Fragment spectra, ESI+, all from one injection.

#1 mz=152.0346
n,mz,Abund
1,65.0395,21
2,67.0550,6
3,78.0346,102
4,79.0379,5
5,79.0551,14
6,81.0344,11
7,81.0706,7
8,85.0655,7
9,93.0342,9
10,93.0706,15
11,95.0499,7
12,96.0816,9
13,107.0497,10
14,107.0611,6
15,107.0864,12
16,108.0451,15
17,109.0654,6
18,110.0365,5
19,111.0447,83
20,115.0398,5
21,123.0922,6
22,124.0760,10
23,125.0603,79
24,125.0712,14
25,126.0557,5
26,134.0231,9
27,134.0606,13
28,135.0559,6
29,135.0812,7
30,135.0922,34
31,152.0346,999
Best ion formula, uncertain: C7H6NO3+. Retention 5.2 min.

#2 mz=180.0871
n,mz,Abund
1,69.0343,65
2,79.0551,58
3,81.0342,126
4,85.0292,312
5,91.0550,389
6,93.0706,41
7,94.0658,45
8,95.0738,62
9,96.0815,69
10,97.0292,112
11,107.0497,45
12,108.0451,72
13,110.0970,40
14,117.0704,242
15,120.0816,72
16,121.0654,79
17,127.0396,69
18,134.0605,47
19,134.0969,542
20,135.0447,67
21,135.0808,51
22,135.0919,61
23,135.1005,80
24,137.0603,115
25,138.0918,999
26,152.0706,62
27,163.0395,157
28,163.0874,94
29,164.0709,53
Best ion formula, uncertain: C6H14NO5+. Much of the strong signal is not assigned to this ion. Retention 5.2 min.

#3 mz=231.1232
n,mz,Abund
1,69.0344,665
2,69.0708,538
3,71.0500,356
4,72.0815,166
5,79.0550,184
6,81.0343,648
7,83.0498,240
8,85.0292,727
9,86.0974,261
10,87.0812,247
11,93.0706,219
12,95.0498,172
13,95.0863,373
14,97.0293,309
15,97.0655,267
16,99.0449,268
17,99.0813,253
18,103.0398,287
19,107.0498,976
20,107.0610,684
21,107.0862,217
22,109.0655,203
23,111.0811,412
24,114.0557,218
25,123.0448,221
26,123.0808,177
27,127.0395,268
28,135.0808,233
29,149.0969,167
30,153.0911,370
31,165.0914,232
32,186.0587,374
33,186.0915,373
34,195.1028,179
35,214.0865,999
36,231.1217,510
Precursor loses 2 H2O to 195.1028, C5H8O4 to 99.0813, C6H10O5 to 69.0708. Small ions: 127.0395 C6H7O3+, 123.0808 C8H11O+, 111.0811 C7H11O+, 109.0655 C7H9O+, 107.0862 C8H11+, 107.0610 C6H7N2+, 103.0398 C4H7O3+, 99.0813 C6H11O+, 99.0449 C5H7O2+, 97.0655 C6H9O+, 97.0293 C5H5O2+, 95.0863 C7H11+, 95.0498 C6H7O+, 93.0706 C7H9+, 87.0812 C5H11O+, 86.0974 C5H12N+, 85.0292 C4H5O2+, 83.0498 C5H7O+, 81.0343 C5H5O+, 79.0550 C6H7+, 72.0815 C4H10N+. No confident formula. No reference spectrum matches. Retention 5.2 min.

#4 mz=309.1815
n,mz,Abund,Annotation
1,67.0550,46,C5H7+
2,69.0343,183,C4H5O+
3,69.0707,54,C5H9+
4,70.0658,43,C4H8N+
5,81.0343,203,C5H5O+
6,81.0706,49,C6H9+
7,85.0292,250,C4H5O2+
8,86.0972,999,C5H12N+
9,87.1005,41,
10,95.0860,52,C7H11+
11,97.0291,132,C5H5O2+
12,99.0448,66,C5H7O2+
13,107.0498,880,C7H7O+
14,108.0531,58,
15,109.0290,233,C6H5O2+
16,127.0396,332,C6H7O3+
17,136.0624,138,
18,145.0501,74,C6H9O4+
19,147.0445,190,C9H7O2+
20,187.0607,323,
21,203.1396,609,C9H19N2O3+
22,204.1437,67,
23,205.0715,416,
24,237.1492,85,C14H21O3+ (loss of C2H4N2O)
25,255.1607,82,C14H23O4+ (loss of C2H2N2)
26,273.1704,68,
27,309.1790,84,precursor
Likely formula C16H24N2O4 ([M+H]+, ion C16H25N2O4+). Likely class: Carboxylic acids and derivatives. Confidence 0.86. Retention 5.2 min.

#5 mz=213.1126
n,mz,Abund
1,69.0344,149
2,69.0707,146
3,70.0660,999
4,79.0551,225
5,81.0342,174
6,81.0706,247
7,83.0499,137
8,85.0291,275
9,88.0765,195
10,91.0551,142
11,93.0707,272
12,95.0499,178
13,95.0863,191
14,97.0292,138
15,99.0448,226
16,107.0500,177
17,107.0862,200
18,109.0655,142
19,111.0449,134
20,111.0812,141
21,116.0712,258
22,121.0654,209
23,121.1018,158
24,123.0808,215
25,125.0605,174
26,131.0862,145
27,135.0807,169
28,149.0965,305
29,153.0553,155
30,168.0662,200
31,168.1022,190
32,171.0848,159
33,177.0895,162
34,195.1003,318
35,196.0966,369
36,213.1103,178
Precursor loses CH2O2 + H2O to 149.0965, C5H8O4 to 81.0706. Small ions: 168.0662 C8H10NO3+, 153.0553 C8H9O3+, 149.0965 C10H13O+, 135.0807 C9H11O+, 125.0605 C7H9O2+, 123.0808 C8H11O+, 121.1018 C9H13+, 121.0654 C8H9O+, 111.0812 C7H11O+, 111.0449 C6H7O2+, 109.0655 C7H9O+, 107.0862 C8H11+, 107.0500 C7H7O+, 99.0448 C5H7O2+, 97.0292 C5H5O2+, 95.0863 C7H11+, 95.0499 C6H7O+, 93.0707 C7H9+, 91.0551 C7H7+, 88.0765 C4H10NO+, 85.0291 C4H5O2+, 83.0499 C5H7O+, 81.0706 C6H9+, 81.0342 C5H5O+, 79.0551 C6H7+. No confident formula. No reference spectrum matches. Retention 5.2 min.

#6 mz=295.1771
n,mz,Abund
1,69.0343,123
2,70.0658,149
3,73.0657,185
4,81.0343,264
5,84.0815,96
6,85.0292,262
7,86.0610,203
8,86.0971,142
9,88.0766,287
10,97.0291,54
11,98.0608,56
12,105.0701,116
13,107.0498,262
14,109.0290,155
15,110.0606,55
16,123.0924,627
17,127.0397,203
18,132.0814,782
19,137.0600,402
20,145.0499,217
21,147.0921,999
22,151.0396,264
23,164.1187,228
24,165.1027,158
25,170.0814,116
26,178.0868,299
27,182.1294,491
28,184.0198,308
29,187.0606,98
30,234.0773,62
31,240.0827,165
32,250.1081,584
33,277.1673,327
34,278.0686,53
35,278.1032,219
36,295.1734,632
Precursor loses H2O to 277.1673. Formula candidates: C14H23N4O3+ 0.88. The first would be C14H22N4O3 as [M+H]+. If C14H23N4O3+: assigned ions: 277.1673 C14H21N4O2+, 182.1294 C9H16N3O+, 178.0868 C10H12NO2+, 170.0814 C8H12NO3+, 165.1027 C9H13N2O+, 164.1187 C9H14N3+, 151.0396 C8H7O3+, 147.0921 C9H11N2+, 137.0600 C8H9O2+, 132.0814 C9H10N+, 127.0397 C6H7O3+, 123.0924 C7H11N2+, 110.0606 C6H8NO+, 109.0290 C6H5O2+, 107.0498 C7H7O+, 105.0701 C8H9+, 98.0608 C5H8NO+, 97.0291 C5H5O2+, 88.0766 C4H10NO+, 86.0971 C5H12N+, 86.0610 C4H8NO+, 85.0292 C4H5O2+, 84.0815 C5H10N+, 81.0343 C5H5O+, 73.0657 C4H9O+, 70.0658 C4H8N+, 69.0343 C4H5O+. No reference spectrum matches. Retention 5.2 min.

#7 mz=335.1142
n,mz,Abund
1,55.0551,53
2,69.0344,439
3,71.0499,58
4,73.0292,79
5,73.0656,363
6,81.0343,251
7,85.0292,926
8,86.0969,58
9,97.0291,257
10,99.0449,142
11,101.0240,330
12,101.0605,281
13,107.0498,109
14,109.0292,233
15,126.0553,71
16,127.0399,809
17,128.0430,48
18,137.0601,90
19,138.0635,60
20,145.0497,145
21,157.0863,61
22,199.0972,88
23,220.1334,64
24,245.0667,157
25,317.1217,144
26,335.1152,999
Small ions: 127.0399 C6H7O3+, 126.0553 C6H8NO2+, 109.0292 C6H5O2+, 107.0498 C7H7O+, 101.0605 C5H9O2+, 101.0240 C4H5O3+, 99.0449 C5H7O2+, 97.0291 C5H5O2+, 86.0969 C5H12N+, 85.0292 C4H5O2+, 81.0343 C5H5O+, 73.0656 C4H9O+, 73.0292 C3H5O2+, 71.0499 C4H7O+. No confident formula. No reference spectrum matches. Retention 5.2 min.

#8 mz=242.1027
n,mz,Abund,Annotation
1,70.0661,354,C4H8N+
2,71.0499,205,C4H7O+
3,81.0343,555,C5H5O+
4,83.0499,222,C5H7O+
5,84.0452,295,C4H6NO+
6,86.0971,207,C5H12N+
7,93.0371,203,
8,95.0499,218,C6H7O+
9,96.0451,209,C5H6NO+
10,107.0497,201,C7H7O+
11,110.0604,274,C6H8NO+
12,111.0445,290,C6H7O2+
13,114.0556,496,C5H8NO2+
14,123.0444,222,C7H7O2+
15,127.0395,936,C6H7O3+
16,128.0430,999,
17,136.0758,277,C8H10NO+
18,137.0604,235,C8H9O2+
19,140.0168,332,
20,142.0327,237,
21,142.0502,365,C6H8NO3+
22,143.0459,252,
23,153.0551,201,C8H9O3+ (loss of C3H7NO2)
24,155.0706,326,C8H11O3+ (loss of C3H5NO2)
25,161.0966,277,
26,178.0870,215,C10H12NO2+ (loss of CH2O2 + H2O)
27,179.0708,271,C10H11O3+ (loss of CH5NO2)
28,179.1072,209,
29,182.0822,207,C9H12NO3+ (loss of C2H4O2)
30,186.0227,265,
31,196.0972,238,C10H14NO3+ (loss of CH2O2)
32,206.0822,225,C11H12NO3+ (loss of 2 H2O)
33,215.0826,449,
34,224.0923,602,C11H14NO4+ (loss of H2O)
35,225.1246,219,
36,242.1034,907,precursor
Likely formula C11H15NO5 ([M+H]+, ion C11H16NO5+). Confidence 0.81. Retention 5.2 min.

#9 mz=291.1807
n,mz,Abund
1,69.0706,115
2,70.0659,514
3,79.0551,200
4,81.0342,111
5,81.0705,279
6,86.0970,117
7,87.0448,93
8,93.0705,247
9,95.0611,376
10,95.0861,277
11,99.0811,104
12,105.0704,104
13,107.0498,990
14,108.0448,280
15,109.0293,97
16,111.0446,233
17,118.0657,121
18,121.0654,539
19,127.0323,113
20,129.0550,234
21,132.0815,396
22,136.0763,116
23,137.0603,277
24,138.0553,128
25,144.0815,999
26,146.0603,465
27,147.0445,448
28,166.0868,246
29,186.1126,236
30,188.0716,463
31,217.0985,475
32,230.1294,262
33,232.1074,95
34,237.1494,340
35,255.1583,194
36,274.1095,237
Precursor loses 3 H2O to 237.1494. Small ions: 144.0815 C10H10N+, 138.0553 C7H8NO2+, 136.0763 C8H10NO+, 132.0815 C9H10N+, 129.0550 C6H9O3+, 118.0657 C8H8N+, 108.0448 C6H6NO+, 99.0811 C6H11O+, 95.0861 C7H11+, 95.0611 C5H7N2+, 87.0448 C4H7O2+, 86.0970 C5H12N+, 81.0705 C6H9+, 81.0342 C5H5O+, 70.0659 C4H8N+, 69.0706 C5H9+. No confident formula. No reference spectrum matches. Retention 5.2 min.

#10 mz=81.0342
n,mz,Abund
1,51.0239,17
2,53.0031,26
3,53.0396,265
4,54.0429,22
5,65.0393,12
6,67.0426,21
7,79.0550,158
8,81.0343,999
Precursor loses CO to 53.0396. No confident formula. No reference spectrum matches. Retention 5.2 min.

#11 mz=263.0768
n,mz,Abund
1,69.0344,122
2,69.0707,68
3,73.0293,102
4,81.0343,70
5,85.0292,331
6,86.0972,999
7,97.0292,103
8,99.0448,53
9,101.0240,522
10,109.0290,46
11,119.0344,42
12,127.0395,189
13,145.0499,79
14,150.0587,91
Precursor loses C6H10O5 to 101.0240. Small ions: 127.0395 C6H7O3+, 101.0240 C4H5O3+, 99.0448 C5H7O2+, 97.0292 C5H5O2+, 85.0292 C4H5O2+, 81.0343 C5H5O+, 73.0293 C3H5O2+, 69.0707 C5H9+. No confident formula. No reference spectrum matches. Retention 5.2 min.

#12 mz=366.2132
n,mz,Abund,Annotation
1,58.0661,100,C3H8N+
2,69.0343,152,C4H5O+
3,69.0707,64,C5H9+
4,81.0342,92,C5H5O+
5,84.0816,52,C5H10N+
6,85.0292,401,C4H5O2+
7,86.0971,71,C5H12N+
8,97.0292,150,C5H5O2+
9,99.0448,49,C5H7O2+
10,109.0291,90,C6H5O2+
11,118.0661,51,C8H8N+
12,126.1282,230,C8H16N+
13,127.0397,161,C6H7O3+
14,130.0658,127,C9H8N+
15,132.0817,73,C9H10N+
16,144.0813,365,C10H10N+
17,144.1387,882,C8H18NO+
18,145.0500,64,C6H9O4+
19,145.1422,116,
20,146.0606,261,C9H8NO+
21,156.0814,103,C11H10N+
22,170.0605,55,C11H8NO+
23,186.1496,85,C10H20NO2+
24,187.0608,147,C8H11O5+
25,188.0712,317,C11H10NO2+
26,204.1601,999,C10H22NO3+
27,205.0712,72,C8H13O6+
28,205.1635,156,
29,217.0977,118,
30,229.0979,203,
31,258.1135,60,
32,276.1233,53,
33,331.1324,71,
34,332.1140,95,
35,349.1406,408,
36,366.2133,564,precursor
Best ion formula, uncertain: C16H32NO8+. This ion alone may not settle the call. Confidence 0.58. Retention 5.2 min.

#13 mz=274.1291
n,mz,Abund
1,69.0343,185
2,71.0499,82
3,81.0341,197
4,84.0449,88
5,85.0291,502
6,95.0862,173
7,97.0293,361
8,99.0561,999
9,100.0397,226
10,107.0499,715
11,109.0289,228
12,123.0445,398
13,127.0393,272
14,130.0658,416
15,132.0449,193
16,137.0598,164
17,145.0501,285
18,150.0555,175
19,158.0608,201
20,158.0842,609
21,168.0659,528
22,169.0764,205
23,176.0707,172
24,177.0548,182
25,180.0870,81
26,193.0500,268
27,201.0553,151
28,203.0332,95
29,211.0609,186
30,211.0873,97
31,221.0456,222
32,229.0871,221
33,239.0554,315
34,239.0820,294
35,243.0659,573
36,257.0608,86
Small ions: 145.0501 C6H9O4+, 127.0393 C6H7O3+, 123.0445 C7H7O2+, 109.0289 C6H5O2+, 107.0499 C7H7O+, 100.0397 C4H6NO2+, 99.0561 C4H7N2O+, 97.0293 C5H5O2+, 95.0862 C7H11+, 85.0291 C4H5O2+, 84.0449 C4H6NO+, 81.0341 C5H5O+, 71.0499 C4H7O+, 69.0343 C4H5O+. No confident formula. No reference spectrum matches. Retention 5.3 min.

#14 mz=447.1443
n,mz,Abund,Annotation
1,76.0224,66,C2H6NS+
2,96.0451,96,C5H6NO+
3,99.0447,42,C5H7O2+
4,100.0223,149,C4H6NS+
5,107.0498,999,C7H7O+
6,108.0531,68,
7,116.0170,61,C4H6NOS+
8,142.0328,65,C6H8NOS+
9,154.0505,62,C7H8NO3+
10,162.0224,87,C5H8NO3S+
11,179.0491,114,C5H11N2O3S+
12,189.0335,153,C6H9N2O3S+
13,203.0492,70,C7H11N2O3S+
14,257.0598,485,C10H13N2O4S+
15,258.0634,52,
16,269.0597,102,C11H13N2O4S+
17,287.0705,49,C11H15N2O5S+
18,305.0811,171,C11H17N2O6S+
19,323.0916,383,C11H19N2O7S+
20,324.0953,46,
21,411.1235,120,C18H23N2O7S+ (loss of 2 H2O)
22,429.1337,101,C18H25N2O8S+ (loss of H2O)
23,447.1409,92,precursor
Likely formula C18H26N2O9S ([M+H]+, ion C18H27N2O9S+). Confidence 0.81. Retention 5.3 min.

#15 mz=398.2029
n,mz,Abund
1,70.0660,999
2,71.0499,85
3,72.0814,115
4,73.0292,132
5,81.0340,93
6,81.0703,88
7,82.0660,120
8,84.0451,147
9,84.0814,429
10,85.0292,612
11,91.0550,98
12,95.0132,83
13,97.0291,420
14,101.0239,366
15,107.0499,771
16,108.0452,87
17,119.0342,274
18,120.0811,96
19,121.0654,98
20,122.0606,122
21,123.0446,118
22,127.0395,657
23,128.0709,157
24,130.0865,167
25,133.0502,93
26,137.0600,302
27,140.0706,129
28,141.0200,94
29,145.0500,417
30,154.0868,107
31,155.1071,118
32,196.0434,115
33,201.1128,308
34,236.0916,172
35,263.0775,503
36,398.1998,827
Small ions: 155.1071 C9H15O2+, 154.0868 C8H12NO2+, 145.0500 C6H9O4+, 133.0502 C5H9O4+, 128.0709 C6H10NO2+, 127.0395 C6H7O3+, 123.0446 C7H7O2+, 122.0606 C7H8NO+, 121.0654 C8H9O+, 120.0811 C8H10N+, 119.0342 C4H7O4+, 108.0452 C6H6NO+, 107.0499 C7H7O+, 101.0239 C4H5O3+, 97.0291 C5H5O2+, 95.0132 C5H3O2+, 91.0550 C7H7+, 85.0292 C4H5O2+, 84.0814 C5H10N+, 84.0451 C4H6NO+, 82.0660 C5H8N+, 81.0703 C6H9+, 81.0340 C5H5O+, 73.0292 C3H5O2+, 72.0814 C4H10N+, 71.0499 C4H7O+. No confident formula. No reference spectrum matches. Retention 5.3 min.

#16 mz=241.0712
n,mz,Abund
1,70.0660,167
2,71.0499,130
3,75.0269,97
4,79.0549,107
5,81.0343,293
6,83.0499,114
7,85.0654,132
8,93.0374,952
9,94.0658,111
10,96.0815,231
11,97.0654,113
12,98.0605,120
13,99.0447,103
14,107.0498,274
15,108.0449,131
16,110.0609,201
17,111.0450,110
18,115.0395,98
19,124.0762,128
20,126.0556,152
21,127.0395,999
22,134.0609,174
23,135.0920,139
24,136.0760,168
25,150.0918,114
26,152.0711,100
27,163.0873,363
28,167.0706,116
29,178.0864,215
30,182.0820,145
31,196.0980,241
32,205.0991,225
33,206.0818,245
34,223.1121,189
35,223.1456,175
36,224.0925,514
Precursor loses C2H2O3 to 167.0706. Small ions: 136.0760 C8H10NO+, 127.0395 C6H7O3+, 115.0395 C5H7O3+, 111.0450 C6H7O2+, 110.0609 C6H8NO+, 108.0449 C6H6NO+, 107.0498 C7H7O+, 99.0447 C5H7O2+, 98.0605 C5H8NO+, 97.0654 C6H9O+, 94.0658 C6H8N+, 85.0654 C5H9O+, 83.0499 C5H7O+, 81.0343 C5H5O+, 79.0549 C6H7+, 71.0499 C4H7O+, 70.0660 C4H8N+. No confident formula. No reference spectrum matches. Retention 5.3 min.

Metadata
Sample origin: Cyrtopodium glutiniferum
MS platform: Q Exactive Plus
Preparation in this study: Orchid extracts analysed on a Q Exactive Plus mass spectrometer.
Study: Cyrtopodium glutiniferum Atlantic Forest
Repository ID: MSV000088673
